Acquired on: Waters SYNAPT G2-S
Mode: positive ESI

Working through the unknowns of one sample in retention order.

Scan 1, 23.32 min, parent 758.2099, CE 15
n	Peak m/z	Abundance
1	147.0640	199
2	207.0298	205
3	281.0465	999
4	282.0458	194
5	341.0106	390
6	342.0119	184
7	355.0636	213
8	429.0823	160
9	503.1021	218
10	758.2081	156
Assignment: Reads as siloxane background ion. A better scan would help confirm this. Estimated probability 0.88.

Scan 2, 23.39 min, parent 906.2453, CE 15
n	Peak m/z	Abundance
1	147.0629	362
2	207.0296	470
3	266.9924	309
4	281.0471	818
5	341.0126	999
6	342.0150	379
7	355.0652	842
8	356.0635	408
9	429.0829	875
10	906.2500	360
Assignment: Reads as siloxane background ion. A better scan would help confirm this. Estimated probability 0.93.

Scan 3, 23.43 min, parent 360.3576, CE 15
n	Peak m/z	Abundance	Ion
1	91.0530	83	C7H7+
2	268.2958	393	C18H38N+ (loss of C7H8)
3	268.8334	20
4	269.2993	71
5	270.3021	8
6	360.3581	999	precursor
Assignment: [M]+ of C25H46N; probably Cetalkonium, CCCCCCCCCCCCCCCC[N+](C)(C)Cc1ccccc1 or a near isomer. Class: Benzene and substituted derivatives. Estimated probability 0.80.
Chance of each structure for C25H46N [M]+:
- 80% Cetalkonium, CCCCCCCCCCCCCCCC[N+](C)(C)Cc1ccccc1
- 20% none of these

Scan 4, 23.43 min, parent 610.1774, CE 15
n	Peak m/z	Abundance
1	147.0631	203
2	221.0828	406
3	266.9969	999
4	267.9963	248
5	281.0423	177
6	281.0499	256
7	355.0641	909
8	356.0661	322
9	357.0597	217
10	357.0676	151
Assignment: Reads as siloxane background ion. Estimated probability 0.95.

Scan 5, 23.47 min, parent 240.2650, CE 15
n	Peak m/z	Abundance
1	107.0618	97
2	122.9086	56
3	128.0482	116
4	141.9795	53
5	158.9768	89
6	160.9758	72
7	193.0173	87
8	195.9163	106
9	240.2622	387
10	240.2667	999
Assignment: The ion is C16H34N+. May be an in-source fragment.

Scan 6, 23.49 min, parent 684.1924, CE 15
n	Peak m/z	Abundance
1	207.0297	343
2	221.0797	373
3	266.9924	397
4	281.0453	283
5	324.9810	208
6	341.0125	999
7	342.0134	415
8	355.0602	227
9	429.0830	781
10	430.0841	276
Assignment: Reads as siloxane background ion. A better scan would help confirm this. Estimated probability 0.88.

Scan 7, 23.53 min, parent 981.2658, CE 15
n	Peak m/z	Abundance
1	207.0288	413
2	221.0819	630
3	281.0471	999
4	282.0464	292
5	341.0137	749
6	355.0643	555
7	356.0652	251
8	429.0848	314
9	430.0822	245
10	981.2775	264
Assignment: Reads as siloxane background ion. A better scan would help confirm this. Estimated probability 0.92.

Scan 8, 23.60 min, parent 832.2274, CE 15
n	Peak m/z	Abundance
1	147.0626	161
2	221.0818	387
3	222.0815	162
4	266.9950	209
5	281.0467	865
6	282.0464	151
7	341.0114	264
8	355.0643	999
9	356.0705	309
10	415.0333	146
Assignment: Reads as siloxane background ion. Estimated probability 0.95.

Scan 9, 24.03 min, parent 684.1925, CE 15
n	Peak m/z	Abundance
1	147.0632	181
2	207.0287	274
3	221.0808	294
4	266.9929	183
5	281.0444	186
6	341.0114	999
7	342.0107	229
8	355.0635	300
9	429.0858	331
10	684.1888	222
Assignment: Reads as siloxane background ion. A better scan would help confirm this. Estimated probability 0.88.

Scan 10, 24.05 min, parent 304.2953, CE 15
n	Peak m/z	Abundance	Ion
1	58.0639	37	C3H8N+
2	91.0537	277	C7H7+
3	92.0585	27
4	108.0783	19
5	137.1140	26
6	212.2345	508	C14H30N+ (loss of C7H8)
7	213.2391	88
8	231.7596	14
9	248.2758	18
10	304.2950	999	precursor
Assignment: [M]+ of C21H38N; probably Benzododecinium, CCCCCCCCCCCC[N+](C)(C)Cc1ccccc1 or a near isomer. Class: Benzene and substituted derivatives. A better scan would help confirm this. Estimated probability 0.86.
Chance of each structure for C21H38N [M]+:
- 86% Benzododecinium, CCCCCCCCCCCC[N+](C)(C)Cc1ccccc1
- 14% none of these

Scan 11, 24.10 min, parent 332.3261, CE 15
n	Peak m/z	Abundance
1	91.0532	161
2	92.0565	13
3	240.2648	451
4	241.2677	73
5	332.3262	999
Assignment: Candidate ion formulas, none certain: C18H42N3O2+ (83% of fragment height).

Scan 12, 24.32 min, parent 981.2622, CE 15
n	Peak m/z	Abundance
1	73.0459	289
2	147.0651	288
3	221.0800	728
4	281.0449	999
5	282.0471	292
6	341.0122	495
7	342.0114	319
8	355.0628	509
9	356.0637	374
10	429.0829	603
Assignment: Reads as siloxane background ion. A better scan would help confirm this. Estimated probability 0.93.

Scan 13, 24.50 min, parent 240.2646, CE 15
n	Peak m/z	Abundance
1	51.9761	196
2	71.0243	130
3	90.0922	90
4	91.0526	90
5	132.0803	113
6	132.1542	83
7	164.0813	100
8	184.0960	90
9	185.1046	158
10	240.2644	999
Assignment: No annotation.

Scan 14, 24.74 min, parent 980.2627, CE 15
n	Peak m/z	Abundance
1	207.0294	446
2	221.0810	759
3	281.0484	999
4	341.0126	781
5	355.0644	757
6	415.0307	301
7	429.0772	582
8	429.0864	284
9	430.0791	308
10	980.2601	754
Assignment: Reads as siloxane background ion. A better scan would help confirm this. Estimated probability 0.93.

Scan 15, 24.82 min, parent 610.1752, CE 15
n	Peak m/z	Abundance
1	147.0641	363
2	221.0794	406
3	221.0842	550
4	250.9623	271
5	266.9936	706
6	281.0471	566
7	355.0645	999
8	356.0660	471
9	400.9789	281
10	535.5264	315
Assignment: Reads as siloxane background ion. A better scan would help confirm this. Estimated probability 0.90.

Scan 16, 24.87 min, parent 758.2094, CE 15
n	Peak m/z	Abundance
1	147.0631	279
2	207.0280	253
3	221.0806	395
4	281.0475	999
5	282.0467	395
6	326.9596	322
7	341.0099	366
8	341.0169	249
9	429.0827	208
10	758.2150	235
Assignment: Reads as siloxane background ion. Estimated probability 0.95.

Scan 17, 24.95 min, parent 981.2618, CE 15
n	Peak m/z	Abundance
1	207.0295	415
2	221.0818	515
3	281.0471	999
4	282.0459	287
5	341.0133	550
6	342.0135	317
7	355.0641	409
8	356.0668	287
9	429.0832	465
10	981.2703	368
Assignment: Reads as siloxane background ion. A better scan would help confirm this. Estimated probability 0.93.

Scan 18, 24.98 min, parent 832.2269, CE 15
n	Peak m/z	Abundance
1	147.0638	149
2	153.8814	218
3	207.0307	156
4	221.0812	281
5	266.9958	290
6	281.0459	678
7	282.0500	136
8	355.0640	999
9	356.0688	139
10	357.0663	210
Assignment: Reads as siloxane background ion. Estimated probability 0.95.
